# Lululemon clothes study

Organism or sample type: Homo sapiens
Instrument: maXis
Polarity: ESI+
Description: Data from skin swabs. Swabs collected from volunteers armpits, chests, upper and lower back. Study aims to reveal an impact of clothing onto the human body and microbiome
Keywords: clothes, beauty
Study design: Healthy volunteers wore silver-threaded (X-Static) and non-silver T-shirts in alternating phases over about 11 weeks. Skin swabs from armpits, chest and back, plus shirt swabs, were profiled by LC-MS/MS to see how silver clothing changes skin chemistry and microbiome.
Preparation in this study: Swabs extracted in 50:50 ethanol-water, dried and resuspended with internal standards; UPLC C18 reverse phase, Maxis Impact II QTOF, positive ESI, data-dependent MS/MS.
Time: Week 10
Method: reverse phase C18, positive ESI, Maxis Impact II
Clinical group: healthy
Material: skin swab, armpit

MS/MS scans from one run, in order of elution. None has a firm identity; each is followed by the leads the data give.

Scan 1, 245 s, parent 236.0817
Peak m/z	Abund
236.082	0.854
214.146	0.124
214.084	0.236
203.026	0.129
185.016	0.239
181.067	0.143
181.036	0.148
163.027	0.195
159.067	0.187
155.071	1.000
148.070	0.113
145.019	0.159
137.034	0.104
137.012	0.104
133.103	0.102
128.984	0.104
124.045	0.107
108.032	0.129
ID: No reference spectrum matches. No formula scored well. Precursor loses C3H9NO2 to 145.019.

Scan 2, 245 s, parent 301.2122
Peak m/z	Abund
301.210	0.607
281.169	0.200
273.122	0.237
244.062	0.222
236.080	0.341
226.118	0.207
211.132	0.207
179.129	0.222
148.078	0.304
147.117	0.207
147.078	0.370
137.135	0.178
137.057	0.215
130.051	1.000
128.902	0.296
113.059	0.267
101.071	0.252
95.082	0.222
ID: Tentatively Gln-C10:0, CCCCCCCCCC(=O)NC(CCC(N)=O)C(=O)O or a related isomer (C15H28N2O4, [M+H]+). A better scan would help confirm this.
Possible structures for C15H28N2O4 [M+H]+ (probability): Gln-C10:0, CCCCCCCCCC(=O)NC(CCC(N)=O)C(=O)O 28%; not listed 72%

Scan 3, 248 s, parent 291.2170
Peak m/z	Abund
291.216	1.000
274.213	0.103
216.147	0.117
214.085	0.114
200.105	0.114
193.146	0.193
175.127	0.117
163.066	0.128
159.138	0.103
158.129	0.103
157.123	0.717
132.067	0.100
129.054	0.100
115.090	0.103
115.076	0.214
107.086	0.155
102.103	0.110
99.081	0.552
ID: Ion C15H31O5+, likely [M+H]+ of C15H30O5; structure open. A better scan would help confirm this.
Possible structures for C15H30O5 [M+H]+ (probability): C=CCOCC(C)OCC(C)OCC(C)OCC(C)O 26%; C=CCOCC(CC)(CO)COCC(CC)(CO)CO 19%; not listed 55%

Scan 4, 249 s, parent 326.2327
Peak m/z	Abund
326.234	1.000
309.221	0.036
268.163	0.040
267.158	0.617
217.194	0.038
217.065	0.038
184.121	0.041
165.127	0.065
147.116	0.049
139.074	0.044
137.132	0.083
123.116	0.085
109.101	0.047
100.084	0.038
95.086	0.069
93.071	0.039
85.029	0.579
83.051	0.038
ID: Best ion formula, uncertain: C18H32NO4+.

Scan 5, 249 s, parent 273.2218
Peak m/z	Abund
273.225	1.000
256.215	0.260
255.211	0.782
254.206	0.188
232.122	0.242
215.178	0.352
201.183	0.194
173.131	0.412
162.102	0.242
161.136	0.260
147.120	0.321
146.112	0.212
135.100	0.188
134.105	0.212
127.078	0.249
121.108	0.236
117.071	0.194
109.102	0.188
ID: Fragment formulas: 255.211 C19H27+, 215.178 C16H23+, 173.131 C13H17+, 117.071 C9H9+. Ion formula C19H29O+; adduct and structure open.

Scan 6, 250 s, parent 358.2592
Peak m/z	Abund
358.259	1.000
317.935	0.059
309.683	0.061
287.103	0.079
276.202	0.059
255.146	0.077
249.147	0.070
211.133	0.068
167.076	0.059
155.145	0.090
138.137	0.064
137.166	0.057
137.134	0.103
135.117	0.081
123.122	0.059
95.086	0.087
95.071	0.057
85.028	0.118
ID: Best ion formula, uncertain: C19H36NO5+. A better scan would help confirm this.

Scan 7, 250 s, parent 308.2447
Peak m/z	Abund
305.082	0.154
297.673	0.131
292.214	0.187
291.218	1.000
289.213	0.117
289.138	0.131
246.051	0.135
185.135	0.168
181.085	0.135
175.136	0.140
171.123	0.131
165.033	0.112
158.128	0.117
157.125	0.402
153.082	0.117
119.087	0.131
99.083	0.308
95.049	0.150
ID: Ion formula C15H34NO5+; adduct and structure open. A better scan would help confirm this. Much of the strong signal is not assigned to this ion.

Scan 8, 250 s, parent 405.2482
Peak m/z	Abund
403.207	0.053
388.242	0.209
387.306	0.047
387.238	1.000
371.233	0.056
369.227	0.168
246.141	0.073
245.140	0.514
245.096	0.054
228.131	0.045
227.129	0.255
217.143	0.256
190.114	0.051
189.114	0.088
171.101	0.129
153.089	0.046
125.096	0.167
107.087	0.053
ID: Peaks explained: 387.238 C20H35O7+, 245.140 C12H21O5+, 227.129 C12H19O4+, 217.143 C11H21O4+. Best ion formula, uncertain: C20H37O8+.

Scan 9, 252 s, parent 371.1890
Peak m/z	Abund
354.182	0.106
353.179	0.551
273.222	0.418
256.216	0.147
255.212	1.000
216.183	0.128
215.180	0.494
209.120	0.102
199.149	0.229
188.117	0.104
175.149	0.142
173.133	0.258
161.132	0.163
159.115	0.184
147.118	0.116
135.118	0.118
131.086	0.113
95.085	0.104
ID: Fragments: 353.179 C19H29O4S+, 273.222 C19H29O+, 255.212 C16H31S+. Likely epiandrosterone sulfate, CC12CCC3C(CCC4CC(OS(=O)(=O)O)CCC43C)C1CCC2=O (C19H30O5S, [M+H]+). Class: Steroids and steroid derivatives.
Possible structures for C19H30O5S [M+H]+ (probability): epiandrosterone sulfate, CC12CCC3C(CCC4CC(OS(=O)(=O)O)CCC43C)C1CCC2=O 73%; CC12CCCCC1=CCC1C2CCC2(C(O)OS(=O)(=O)O)CCCC12 5%; CC12CCC3C(CCC4=CCCCC43C)C1C(O)(OS(=O)(=O)O)CC2 5%; 5alpha-dihydrotestosterone sulfate, CC12CCC(=O)CC1CCC1C2CCC2(C)C(OS(=O)(=O)O)CCC12 4%; not listed 13%

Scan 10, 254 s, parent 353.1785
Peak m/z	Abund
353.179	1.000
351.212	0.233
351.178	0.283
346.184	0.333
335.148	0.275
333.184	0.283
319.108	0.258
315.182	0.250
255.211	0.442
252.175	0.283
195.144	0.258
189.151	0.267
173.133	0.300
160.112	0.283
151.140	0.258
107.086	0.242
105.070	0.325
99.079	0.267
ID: Best ion formula, uncertain: C19H29O4S+. Another ion of the same compound would help confirm this.

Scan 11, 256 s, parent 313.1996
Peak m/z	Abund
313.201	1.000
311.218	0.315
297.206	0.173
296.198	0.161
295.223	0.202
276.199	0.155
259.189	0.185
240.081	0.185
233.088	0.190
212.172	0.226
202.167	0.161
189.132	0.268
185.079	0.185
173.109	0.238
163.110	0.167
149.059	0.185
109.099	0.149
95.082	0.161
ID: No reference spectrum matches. No formula scored well.

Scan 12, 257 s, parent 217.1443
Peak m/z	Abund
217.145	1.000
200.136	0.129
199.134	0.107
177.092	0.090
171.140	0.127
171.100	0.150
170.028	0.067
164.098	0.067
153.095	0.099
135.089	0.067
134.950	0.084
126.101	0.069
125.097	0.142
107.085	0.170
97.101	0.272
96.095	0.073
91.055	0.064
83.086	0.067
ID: Best ion formula, uncertain: C11H21O4+.
Possible structures for C11H20O4 [M+H]+ (probability): azelaic acid monoethyl ester, CCOC(=O)CCCCCCCC(=O)O 20%; not listed 80%

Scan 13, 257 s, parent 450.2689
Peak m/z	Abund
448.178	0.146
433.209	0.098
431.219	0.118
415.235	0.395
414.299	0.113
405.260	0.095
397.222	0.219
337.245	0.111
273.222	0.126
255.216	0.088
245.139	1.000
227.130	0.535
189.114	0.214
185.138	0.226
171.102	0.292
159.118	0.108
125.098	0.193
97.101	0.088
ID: Assigned ions: 415.235 C21H35O8+, 245.139 C12H21O5+, 227.130 C12H19O4+. Best ion formula, uncertain: C21H40NO9+.

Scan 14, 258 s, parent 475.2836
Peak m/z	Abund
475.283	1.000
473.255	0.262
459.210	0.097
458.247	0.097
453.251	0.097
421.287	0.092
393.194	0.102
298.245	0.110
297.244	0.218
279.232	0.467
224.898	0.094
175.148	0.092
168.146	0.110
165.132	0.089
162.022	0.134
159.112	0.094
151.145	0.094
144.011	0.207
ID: Best ion formula, uncertain: C23H43N2O6S+. A better scan would help confirm this.

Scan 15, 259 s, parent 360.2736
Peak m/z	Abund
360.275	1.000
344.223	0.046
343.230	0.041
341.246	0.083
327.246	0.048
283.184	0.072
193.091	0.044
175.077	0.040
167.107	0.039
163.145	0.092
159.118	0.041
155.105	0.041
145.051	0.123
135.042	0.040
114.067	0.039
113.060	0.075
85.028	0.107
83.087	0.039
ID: Best ion formula, uncertain: C19H38NO5+. A better scan would help confirm this.

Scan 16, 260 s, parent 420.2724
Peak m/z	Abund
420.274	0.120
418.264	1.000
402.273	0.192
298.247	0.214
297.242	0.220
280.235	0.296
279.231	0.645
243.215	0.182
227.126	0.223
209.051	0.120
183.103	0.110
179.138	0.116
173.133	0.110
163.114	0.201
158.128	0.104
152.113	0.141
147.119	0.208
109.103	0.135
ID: Ion C21H40NO5S+, likely [M+H]+ of C21H39NO5S; structure open. The selected precursor is its M+2 isotope peak.

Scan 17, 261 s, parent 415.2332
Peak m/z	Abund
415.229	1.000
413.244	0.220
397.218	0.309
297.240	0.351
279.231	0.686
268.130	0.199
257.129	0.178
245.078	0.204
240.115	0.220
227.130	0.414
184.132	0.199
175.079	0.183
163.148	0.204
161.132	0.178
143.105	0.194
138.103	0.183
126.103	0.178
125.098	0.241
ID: Best ion formula, uncertain: C21H35O8+. A better scan would help confirm this.

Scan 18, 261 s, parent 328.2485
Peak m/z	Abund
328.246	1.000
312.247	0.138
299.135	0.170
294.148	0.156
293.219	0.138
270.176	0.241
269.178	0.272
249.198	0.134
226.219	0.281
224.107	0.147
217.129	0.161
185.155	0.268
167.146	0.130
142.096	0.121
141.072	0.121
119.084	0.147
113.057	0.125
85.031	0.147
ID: Ion formula C18H34NO4+; adduct and structure open. A better scan would help confirm this. Much of the strong signal is not assigned to this ion.

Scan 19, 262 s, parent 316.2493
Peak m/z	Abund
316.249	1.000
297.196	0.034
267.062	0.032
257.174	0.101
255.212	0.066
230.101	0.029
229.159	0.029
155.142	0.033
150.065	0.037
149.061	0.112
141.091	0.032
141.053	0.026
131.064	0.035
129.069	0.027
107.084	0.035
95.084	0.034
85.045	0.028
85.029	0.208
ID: Fragment formulas: 257.174 C14H25O4+, 149.061 C9H9O2+, 107.084 C8H11+, 85.029 C4H5O2+. Best ion formula, uncertain: C17H34NO4+. Class: Fatty Acyls.

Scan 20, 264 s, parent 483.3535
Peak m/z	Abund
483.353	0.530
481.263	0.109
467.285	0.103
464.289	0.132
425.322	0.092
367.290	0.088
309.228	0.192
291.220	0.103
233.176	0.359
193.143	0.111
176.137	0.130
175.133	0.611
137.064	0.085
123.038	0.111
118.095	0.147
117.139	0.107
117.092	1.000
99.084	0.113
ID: Likely PPG (8), CC(O)COC(C)COC(C)COC(C)COC(C)COC(C)COC(C)COC(C)CO (C24H50O9, [M+H]+). Class: Organooxygen compounds.
Possible structures for C24H50O9 [M+H]+ (probability): PPG (8), CC(O)COC(C)COC(C)COC(C)COC(C)COC(C)COC(C)COC(C)CO 83%; not listed 17%

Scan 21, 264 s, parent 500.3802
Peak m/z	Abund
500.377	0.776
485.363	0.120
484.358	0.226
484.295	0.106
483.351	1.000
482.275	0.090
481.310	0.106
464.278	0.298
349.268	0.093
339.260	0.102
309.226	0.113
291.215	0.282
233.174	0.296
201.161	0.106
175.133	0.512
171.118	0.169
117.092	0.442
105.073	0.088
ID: Fragment formulas: 483.351 C24H51O9+, 309.226 C15H33O6+, 233.174 C12H25O4+, 175.133 C9H19O3+, 171.118 C13H15+, 117.092 C6H13O2+. Tentatively PPG (8), CC(O)COC(C)COC(C)COC(C)COC(C)COC(C)COC(C)COC(C)CO (C24H50O9, [M+NH4]+).
Possible structures for C24H50O9 [M+NH4]+ (probability): PPG (8), CC(O)COC(C)COC(C)COC(C)COC(C)COC(C)COC(C)COC(C)CO 52%; not listed 48%

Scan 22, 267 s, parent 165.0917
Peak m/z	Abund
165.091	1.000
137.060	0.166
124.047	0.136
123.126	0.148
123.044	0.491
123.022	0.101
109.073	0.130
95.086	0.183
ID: Assigned ions: 137.060 C8H9O2+, 123.044 C7H7O2+, 95.086 C7H11+. Ion C10H13O2+, likely [M+H]+ of C10H12O2; structure open.
Possible structures for C10H12O2 [M+H]+ (probability): 2-ethyl-2,3-dihydro-1-benzofuran-4-ol, CCC1Cc2c(O)cccc2O1 11%; not listed 89%

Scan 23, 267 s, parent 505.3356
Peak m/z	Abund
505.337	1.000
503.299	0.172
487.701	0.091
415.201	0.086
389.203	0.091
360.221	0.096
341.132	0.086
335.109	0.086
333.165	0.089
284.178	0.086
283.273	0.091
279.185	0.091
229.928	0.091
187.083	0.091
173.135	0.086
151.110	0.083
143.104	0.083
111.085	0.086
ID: Best ion formula, uncertain: C24H50NaO9+. Another ion of the same compound would help confirm this.

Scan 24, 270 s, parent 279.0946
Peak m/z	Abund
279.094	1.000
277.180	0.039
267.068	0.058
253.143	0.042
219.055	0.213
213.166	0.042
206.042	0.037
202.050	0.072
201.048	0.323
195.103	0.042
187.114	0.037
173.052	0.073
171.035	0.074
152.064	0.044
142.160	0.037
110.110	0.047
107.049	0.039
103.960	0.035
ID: Tentatively Triphenylphosphine oxide, O=P(c1ccccc1)(c1ccccc1)c1ccccc1 (C18H15OP, [M+H]+).

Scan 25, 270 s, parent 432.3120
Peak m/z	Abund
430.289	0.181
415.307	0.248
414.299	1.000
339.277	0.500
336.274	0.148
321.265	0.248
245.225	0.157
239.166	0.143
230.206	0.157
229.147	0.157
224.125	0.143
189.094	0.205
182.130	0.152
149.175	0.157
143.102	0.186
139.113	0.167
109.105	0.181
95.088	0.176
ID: Peaks explained: 414.299 C26H40NO3+, 245.225 C18H29+, 139.113 C9H15O+. Best ion formula, uncertain: C26H42NO4+.
